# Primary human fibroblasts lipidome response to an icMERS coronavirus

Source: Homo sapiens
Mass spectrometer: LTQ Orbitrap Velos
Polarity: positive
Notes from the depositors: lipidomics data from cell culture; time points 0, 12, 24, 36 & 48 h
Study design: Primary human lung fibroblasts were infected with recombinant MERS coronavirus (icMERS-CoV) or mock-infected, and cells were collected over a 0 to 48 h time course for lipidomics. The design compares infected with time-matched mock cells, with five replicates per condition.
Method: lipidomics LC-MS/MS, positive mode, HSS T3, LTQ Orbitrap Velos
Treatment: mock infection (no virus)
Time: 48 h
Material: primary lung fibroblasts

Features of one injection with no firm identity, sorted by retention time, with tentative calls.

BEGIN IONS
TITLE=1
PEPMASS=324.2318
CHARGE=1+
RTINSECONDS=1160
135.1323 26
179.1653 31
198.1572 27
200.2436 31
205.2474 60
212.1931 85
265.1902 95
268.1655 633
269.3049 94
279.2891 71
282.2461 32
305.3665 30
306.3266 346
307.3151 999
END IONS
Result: Composition C22H30NO+; not identified further. A better scan would help confirm this. Some main peaks are unassigned, so the spectrum may be mixed.

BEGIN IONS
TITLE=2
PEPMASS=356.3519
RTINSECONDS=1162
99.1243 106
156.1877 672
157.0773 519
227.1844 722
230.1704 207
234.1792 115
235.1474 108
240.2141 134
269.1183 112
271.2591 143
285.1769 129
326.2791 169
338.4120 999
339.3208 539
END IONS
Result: Best ion formula, uncertain: C22H46NO2+. Some main peaks are unassigned, so the spectrum may be mixed.

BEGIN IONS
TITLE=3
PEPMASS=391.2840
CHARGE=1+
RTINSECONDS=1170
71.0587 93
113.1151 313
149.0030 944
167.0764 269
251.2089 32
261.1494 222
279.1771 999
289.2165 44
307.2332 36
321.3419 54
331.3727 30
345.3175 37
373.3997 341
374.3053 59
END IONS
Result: Best ion formula, uncertain: C24H39O4+. Some main peaks are unassigned, so the spectrum may be mixed.

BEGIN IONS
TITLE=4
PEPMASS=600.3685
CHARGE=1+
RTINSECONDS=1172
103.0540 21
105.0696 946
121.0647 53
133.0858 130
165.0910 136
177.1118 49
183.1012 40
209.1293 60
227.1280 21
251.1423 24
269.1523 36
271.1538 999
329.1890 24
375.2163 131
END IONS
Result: Ranked ion formulas (unconfirmed): C38H50NO5+ (score 0.65, explains 91%). Assuming C38H50NO5+: main product ions: 375.2163 C22H31O5+, 271.1538 C14H23O5+, 183.1012 C10H15O3+, 165.0910 C10H13O2+, 121.0647 C8H9O+, 105.0696 C8H9+. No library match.

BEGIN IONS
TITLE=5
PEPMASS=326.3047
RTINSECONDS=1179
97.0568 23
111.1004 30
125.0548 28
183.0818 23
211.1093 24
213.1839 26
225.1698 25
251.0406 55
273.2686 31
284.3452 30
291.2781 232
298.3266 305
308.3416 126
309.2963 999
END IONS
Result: Best ion formula, uncertain: C20H40NO2+. Some main peaks are unassigned, so the spectrum may be mixed.

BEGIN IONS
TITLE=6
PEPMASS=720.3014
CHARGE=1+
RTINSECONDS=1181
149.0233 620 C8H5O3+
184.0730 28
199.0754 279 C13H11O2+
217.0858 190 C13H13O3+
235.0963 580 C13H15O4+
303.1591 62 C18H23O4+
383.1124 317 C21H19O7+
401.1227 461 C21H21O8+
433.1635 49 C26H25O6+
451.1754 26
469.1855 163 C26H29O8+
537.2490 26
617.2013 327 C34H33O11+
703.2744 999 C39H43O12+ (NH3 lost)
END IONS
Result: Best ion formula, uncertain: C39H46NO12+. (p = 0.69)

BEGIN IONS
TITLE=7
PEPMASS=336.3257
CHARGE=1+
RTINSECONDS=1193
95.0852 206 C7H11+
97.1009 112 C7H13+
109.1009 176 C8H13+
111.1167 88 C8H15+
121.1011 114 C9H13+
123.1169 142 C9H15+
128.1069 102 C7H14NO+
135.1167 101 C10H15+
142.1226 105 C8H16NO+
149.1325 94 C11H17+
161.1327 97 C12H17+
301.2888 574 C22H37+ (H2O + NH3 lost)
319.2992 999 C22H39O+ (NH3 lost)
336.3251 915 C22H42NO+ (precursor)
END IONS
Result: Composition C22H42NO+; not identified further. (p = 0.99)

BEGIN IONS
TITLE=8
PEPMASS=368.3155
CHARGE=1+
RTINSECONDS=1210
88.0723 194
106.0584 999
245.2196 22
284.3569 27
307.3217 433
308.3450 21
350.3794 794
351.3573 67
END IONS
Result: Composition C22H42NO3+; not identified further. A better scan would help confirm this. Some main peaks are unassigned, so the spectrum may be mixed.

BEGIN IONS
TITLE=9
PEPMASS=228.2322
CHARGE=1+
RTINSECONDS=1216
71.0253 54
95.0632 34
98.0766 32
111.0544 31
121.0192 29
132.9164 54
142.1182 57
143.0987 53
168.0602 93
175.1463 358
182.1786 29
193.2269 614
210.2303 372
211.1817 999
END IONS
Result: Composition C14H30NO+; not identified further. A better scan would help confirm this. Some main peaks are unassigned, so the spectrum may be mixed.

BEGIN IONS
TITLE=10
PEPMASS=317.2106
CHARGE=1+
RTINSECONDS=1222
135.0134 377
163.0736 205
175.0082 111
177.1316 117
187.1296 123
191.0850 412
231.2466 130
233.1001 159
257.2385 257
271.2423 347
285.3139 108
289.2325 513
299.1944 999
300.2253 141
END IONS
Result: Best ion formula, uncertain: C20H29O3+. Some main peaks are unassigned, so the spectrum may be mixed.

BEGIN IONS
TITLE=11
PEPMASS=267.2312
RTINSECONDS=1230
95.0853 165 C7H11+
109.1011 161 C8H13+
123.1167 240 C9H15+
137.1324 449 C10H17+
141.0909 167 C8H13O2+
151.1481 207 C11H19+
165.1272 232 C11H17O+
179.1427 209 C12H19O+ (C5H12O lost)
183.1380 753 C11H19O2+ (C6H12 lost)
221.2267 184 C16H29+ (CH2O2 lost)
224.9789 467
231.2105 156 C17H27+ (2 H2O lost)
249.2213 723 C17H29O+ (H2O lost)
267.2312 999 C17H31O2+ (precursor)
END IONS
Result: C17H31O2+; most likely C17H30O2 as [M+H]+. No structure assigned. (p = 0.74).
Ranked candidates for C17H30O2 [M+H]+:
  4-dodecyl-2-methyl-2H-furan-5-one, CCCCCCCCCCCCC1=CC(C)OC1=O: 0.22
  Capensifuranone, CCCC(C)CC(C)CC(C)C1OC(=O)C(C)=C1C: 0.07
  2-heptyl-4-hexyl-2H-furan-5-one, CCCCCCCC1C=C(CCCCCC)C(=O)O1: 0.06
  other: 0.65

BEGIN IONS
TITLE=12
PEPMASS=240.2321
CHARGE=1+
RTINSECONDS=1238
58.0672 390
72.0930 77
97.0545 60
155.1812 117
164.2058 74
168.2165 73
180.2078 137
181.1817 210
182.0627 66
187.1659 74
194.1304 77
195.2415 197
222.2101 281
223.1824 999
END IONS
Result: Best ion formula, uncertain: C15H30NO+. Some main peaks are unassigned, so the spectrum may be mixed.

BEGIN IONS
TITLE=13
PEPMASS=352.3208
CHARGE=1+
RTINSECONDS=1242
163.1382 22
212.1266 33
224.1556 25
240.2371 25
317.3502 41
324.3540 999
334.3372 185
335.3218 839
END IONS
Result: Best ion formula, uncertain: C22H42NO2+. Some main peaks are unassigned, so the spectrum may be mixed.

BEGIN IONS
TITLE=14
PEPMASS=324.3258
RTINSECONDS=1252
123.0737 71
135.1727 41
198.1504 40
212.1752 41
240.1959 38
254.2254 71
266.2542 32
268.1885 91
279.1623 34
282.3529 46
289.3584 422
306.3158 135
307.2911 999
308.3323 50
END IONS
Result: Best ion formula, uncertain: C21H42NO+. Some main peaks are unassigned, so the spectrum may be mixed.

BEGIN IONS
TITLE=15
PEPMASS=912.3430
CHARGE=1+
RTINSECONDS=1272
149.0233 999 C8H5O3+
193.0494 506 C10H9O4+
199.0754 316 C13H11O2+
217.0856 259 C13H13O3+
235.0963 726 C13H15O4+
341.0652 300 C18H13O7+
359.0756 163 C18H15O8+
383.1125 366 C21H19O7+
401.1231 378 C21H21O8+
427.1384 376 C23H23O8+
575.1538 184 C31H27O11+
661.2276 120 C36H37O12+
809.2443 235 C44H41O15+
895.3155 508 C49H51O16+ (NH3 lost)
END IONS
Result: C49H54NO16+; most likely C49H50O16 as [M+NH4]+. No structure assigned. (p = 0.86)

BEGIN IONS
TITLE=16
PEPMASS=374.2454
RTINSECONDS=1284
107.0257 331 C4H8ClO+
121.0647 356 C8H9O+
151.0521 360 C6H12ClO2+
165.0911 515 C10H13O2+
233.1897 29
245.0940 999 C12H18ClO3+
277.2155 27
374.2466 87 C20H37ClNO3+ (precursor)
END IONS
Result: C20H37ClNO3+; most likely C20H33ClO3 as [M+NH4]+. No structure assigned. (p = 0.75).
Ranked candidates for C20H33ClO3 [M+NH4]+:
  CC(C)(C)CC(C)(C)c1ccc(OCCOCCOCCCl)cc1: 0.13
  other: 0.87

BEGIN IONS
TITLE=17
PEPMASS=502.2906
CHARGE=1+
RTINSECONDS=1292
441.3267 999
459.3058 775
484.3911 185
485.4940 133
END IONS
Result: Composition C23H46NNaO7P+; not identified further. A better scan would help confirm this. Some main peaks are unassigned, so the spectrum may be mixed.

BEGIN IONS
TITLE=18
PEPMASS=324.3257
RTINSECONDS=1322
123.1469 54
198.2003 83
205.0526 61
212.2440 68
240.2772 62
264.1650 88
265.1420 73
266.3153 58
268.2991 126 C18H38N+ (C3H4O lost)
279.2077 60
282.3111 84
289.3514 422
306.3534 346
307.3240 999
END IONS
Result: Best ion formula, uncertain: C21H42NO+. (p = 0.77)

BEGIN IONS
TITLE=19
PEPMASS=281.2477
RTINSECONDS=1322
95.0852 170 C7H11+
109.1010 221 C8H13+
113.0596 248 C6H9O2+
123.1167 244 C9H15+
137.1325 201 C10H17+
151.1481 182 C11H19+
155.1067 124 C9H15O2+
165.1636 117 C12H21+
179.1425 115 C12H19O+
235.2420 338 C17H31+ (CH2O2 lost)
246.2293 254
263.2368 329 C18H31O+ (H2O lost)
264.2402 369
281.2473 999 C18H33O2+ (precursor)
END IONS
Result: Composition C18H33O2+; not identified further. (p = 1.00)

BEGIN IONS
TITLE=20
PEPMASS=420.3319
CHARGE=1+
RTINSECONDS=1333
171.1378 999 C10H19O2+
266.2840 391 C18H36N+
END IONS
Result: Best ion formula, uncertain: C22H46NO6+. (p = 0.59).
Ranked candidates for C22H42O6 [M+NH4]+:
  Triethylene glycol bis(2-ethylhexanoate), CCCCC(CC)C(=O)OCCOCCOCCOC(=O)C(CC)CCCC: 0.26
  other: 0.74

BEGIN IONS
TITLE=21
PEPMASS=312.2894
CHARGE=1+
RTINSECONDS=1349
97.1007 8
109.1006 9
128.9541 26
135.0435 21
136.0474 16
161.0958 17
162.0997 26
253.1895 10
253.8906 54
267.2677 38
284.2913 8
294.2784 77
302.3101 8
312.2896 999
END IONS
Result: Composition C19H38NO2+; not identified further.

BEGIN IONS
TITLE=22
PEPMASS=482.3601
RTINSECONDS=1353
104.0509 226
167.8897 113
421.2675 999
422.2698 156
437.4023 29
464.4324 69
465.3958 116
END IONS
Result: Composition C24H53NO6P+; not identified further. A better scan would help confirm this. Some main peaks are unassigned, so the spectrum may be mixed.

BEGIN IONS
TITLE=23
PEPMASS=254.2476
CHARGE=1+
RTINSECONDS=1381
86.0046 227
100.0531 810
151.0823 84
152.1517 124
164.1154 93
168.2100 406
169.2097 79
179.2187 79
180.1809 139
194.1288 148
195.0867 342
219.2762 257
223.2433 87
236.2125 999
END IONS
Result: Best ion formula, uncertain: C16H32NO+. Some main peaks are unassigned, so the spectrum may be mixed.

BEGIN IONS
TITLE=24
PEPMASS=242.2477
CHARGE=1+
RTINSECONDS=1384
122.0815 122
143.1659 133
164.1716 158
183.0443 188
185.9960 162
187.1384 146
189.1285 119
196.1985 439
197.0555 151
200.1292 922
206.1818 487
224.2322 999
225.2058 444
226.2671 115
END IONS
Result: Best ion formula, uncertain: C15H32NO+. Some main peaks are unassigned, so the spectrum may be mixed.

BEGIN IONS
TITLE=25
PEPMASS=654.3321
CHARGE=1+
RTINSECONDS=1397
139.9498 50
219.8287 37
280.0500 41 C9H16NO5P2+
356.2596 42
366.1699 50 C22H24NO4+
393.0858 55 C15H23O8P2+
397.9128 39
525.1795 203 C25H35O8P2+
581.2426 999 C29H43O8P2+ (C4H11N lost)
590.2116 53
602.8383 39
612.9393 39
633.2912 54
637.3054 267 C33H51O8P2+ (NH3 lost)
END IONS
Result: Best ion formula, uncertain: C33H54NO8P2+. (p = 0.58).
Ranked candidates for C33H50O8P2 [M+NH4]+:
  CC(C)(C)c1ccc(OP2(=O)OCC3(CO2)COP(=O)(Oc2ccc(C(C)(C)C)cc2C(C)(C)C)OC3)c(C(C)(C)C)c1: 0.17
  other: 0.83

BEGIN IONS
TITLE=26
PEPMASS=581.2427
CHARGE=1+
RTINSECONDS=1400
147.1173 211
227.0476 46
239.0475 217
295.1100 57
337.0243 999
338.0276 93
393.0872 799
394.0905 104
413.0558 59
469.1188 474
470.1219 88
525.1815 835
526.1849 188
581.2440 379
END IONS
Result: Neutral losses: C4H8 to 525.1815. Low-mass fragments fit 147.1173 C11H15+. No confident formula. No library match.

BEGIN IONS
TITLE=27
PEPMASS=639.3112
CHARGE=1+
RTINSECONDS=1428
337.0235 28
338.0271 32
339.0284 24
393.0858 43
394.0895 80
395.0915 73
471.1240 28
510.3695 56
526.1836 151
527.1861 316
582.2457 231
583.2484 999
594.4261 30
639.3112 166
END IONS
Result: Neutral losses: C4H8 to 583.2484. Ranked ion formulas (unconfirmed): C31H47N2O12+ (score 0.11, explains 62%). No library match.

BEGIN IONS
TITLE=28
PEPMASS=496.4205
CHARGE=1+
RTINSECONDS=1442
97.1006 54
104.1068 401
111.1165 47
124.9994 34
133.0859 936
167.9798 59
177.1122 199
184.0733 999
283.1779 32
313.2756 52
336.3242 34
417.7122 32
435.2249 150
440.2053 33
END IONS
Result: Low-mass fragments fit 133.0859 C6H13O3+, 104.1068 C5H14NO+, 97.1006 C7H13+. Possible markers: 133.0859 (polyethylene glycol unit), 104.1068 (choline). No confident formula. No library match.

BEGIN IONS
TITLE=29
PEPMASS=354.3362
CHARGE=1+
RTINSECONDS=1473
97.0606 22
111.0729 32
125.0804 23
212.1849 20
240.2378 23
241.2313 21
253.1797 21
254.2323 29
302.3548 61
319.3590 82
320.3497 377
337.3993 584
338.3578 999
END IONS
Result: Best ion formula, uncertain: C22H44NO2+. A better scan would help confirm this. Some main peaks are unassigned, so the spectrum may be mixed.
